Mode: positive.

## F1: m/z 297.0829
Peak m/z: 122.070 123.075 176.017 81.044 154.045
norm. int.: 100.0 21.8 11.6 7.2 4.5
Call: Assigned ions: 154.045 C3H12N3S2+, 122.070 C6H8N3+, 81.044 C4H5N2+. Tentatively Cc1ncc(Cn2c(C)c(CCO)sc2=S)c(N)n1 (C12H16N4OS2, [M+H]+). Class: Diazines. Estimated probability 0.52. It comes off at 54 s.
Chance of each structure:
Cc1ncc(Cn2c(C)c(CCO)sc2=S)c(N)n1 as [M+H]+ 52%
Cc1ncc(C[n+]2csc(CCOS)c2C)c(N)n1 as [M]+ 18%
Cc1ncc(C[n+]2csc(CCO)c2C)c(NS)n1 as [M]+ 6%
other 24%

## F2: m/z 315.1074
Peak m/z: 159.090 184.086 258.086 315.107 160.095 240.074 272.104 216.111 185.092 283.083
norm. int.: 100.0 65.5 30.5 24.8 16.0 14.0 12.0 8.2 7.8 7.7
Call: Neutral losses: C2H5NO2 to 240.074. Best ion formula, uncertain: C15H15N4O4+. Estimated probability 0.70. It comes off at 206 s.
Chance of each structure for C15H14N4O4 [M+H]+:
COC(=O)Cn1c2nc(=O)[nH]c(=O)c-2nc2cc(C)c(C)cc21 (in silico) 11%
Cc1cc2nc3c(=O)n(CC(=O)O)c(=O)nc-3n(C)c2cc1C 3%
other 86%

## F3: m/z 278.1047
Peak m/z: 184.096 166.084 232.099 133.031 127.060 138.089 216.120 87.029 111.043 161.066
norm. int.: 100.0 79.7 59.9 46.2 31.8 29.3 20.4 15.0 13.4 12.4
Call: Neutral losses: CH2O2 to 232.099. It comes off at 28 s.

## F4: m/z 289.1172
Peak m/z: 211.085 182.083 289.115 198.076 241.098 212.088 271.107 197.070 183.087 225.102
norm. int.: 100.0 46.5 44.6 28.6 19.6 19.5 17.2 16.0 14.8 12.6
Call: Ranked ion formulas (unconfirmed): C15H17N2O4+ (score 0.82, explains 50%). If right, neutral C15H16N2O4, [M+H]+. It comes off at 130 s.

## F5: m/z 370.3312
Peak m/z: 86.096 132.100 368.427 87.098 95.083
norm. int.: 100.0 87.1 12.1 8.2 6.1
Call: Best ion formula, uncertain: C22H44NO3+. The call may need more than this one scan. Estimated probability 0.68. It comes off at 502 s.

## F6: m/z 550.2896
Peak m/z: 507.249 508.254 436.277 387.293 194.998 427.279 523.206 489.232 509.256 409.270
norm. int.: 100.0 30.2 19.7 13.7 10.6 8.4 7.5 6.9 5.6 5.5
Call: Ion formula C27H46NNaO7P+; adduct and structure open. It comes off at 395 s.

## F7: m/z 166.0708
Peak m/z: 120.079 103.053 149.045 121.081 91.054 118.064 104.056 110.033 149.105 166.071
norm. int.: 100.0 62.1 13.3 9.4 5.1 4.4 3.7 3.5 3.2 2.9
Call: Best ion formula, uncertain: C5H12NO5+. This ion alone may not settle the call. It comes off at 29 s.

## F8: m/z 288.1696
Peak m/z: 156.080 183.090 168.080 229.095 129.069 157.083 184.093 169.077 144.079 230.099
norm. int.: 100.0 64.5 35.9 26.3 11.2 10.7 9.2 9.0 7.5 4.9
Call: Neutral losses: C3H9N to 229.095. Best ion formula, uncertain: C16H22N3O2+. Estimated probability 0.62. It comes off at 138 s.

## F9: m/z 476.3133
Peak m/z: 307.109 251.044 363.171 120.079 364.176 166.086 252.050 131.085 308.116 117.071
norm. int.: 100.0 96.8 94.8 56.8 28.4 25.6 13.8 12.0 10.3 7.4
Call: By mass alone: 131.085 C10H11+, 120.079 C8H10N+. It comes off at 481 s.

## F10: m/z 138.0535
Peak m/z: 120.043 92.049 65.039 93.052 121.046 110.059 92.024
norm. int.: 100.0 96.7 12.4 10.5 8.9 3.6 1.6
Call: Neutral losses: H2O to 120.043. By mass alone: 92.049 C6H6N+. It comes off at 123 s.

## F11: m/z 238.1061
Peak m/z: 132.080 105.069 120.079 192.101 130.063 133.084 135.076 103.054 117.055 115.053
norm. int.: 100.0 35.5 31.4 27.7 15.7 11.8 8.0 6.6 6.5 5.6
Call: Fragments: 132.080 C9H10N+, 120.079 C8H10N+, 105.069 C8H9+. Tentatively 2-[(2-methoxyacetyl)amino]-3-phenylpropanoic acid, COCC(=O)NC(Cc1ccccc1)C(=O)O or a related isomer (C12H15NO4, [M+H]+). Class: Carboxylic acids and derivatives. Estimated probability 0.51. It comes off at 60 s.
Chance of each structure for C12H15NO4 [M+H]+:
2-[(2-methoxyacetyl)amino]-3-phenylpropanoic acid, COCC(=O)NC(Cc1ccccc1)C(=O)O 34%
N-lactoyl-phenylalanine, CC(O)C(=O)NC(Cc1ccccc1)C(=O)O 5%
other 61%

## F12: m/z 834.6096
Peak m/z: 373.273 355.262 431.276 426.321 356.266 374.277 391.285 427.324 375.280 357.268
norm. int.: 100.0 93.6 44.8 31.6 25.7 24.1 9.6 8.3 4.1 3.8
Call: Ion formula C48H84NO10+; adduct and structure open. It comes off at 314 s.

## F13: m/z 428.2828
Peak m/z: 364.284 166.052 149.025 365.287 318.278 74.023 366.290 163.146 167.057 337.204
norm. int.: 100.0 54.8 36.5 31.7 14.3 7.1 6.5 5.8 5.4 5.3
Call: Likely formula C23H41NO4S ([M+H]+, ion C23H42NO4S+). It comes off at 404 s.

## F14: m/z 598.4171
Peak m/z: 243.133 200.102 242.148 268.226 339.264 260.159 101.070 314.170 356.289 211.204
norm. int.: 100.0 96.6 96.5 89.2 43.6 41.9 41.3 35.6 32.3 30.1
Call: Best ion formula, uncertain: C30H56N5O7+. Estimated probability 0.54. It comes off at 386 s.

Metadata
Species: Mus musculus
Instrument: impact
Method: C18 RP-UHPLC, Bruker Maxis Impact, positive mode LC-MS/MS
